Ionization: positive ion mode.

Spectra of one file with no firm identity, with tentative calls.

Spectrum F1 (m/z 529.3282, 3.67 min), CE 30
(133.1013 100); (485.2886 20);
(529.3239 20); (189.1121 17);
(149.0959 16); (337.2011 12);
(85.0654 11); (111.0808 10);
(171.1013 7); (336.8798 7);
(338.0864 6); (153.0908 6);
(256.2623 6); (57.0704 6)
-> Small ions: 133.1013 C10H13+, 111.0808 C7H11O+, 85.0654 C5H9O+, 57.0704 C4H9+.

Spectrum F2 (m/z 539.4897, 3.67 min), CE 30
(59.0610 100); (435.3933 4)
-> Small ions: 59.0610 C2H7N2+. Ranked ion formulas (unconfirmed): C31H63N4O3+ 0.56. If right, neutral C31H62N4O3, [M+H]+.

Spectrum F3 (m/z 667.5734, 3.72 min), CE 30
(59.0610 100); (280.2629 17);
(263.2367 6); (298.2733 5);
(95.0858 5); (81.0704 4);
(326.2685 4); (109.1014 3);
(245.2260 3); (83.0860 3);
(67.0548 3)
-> Small ions: 59.0610 C2H7N2+. Ranked ion formulas (unconfirmed): C38H75N4O5+ 0.15.
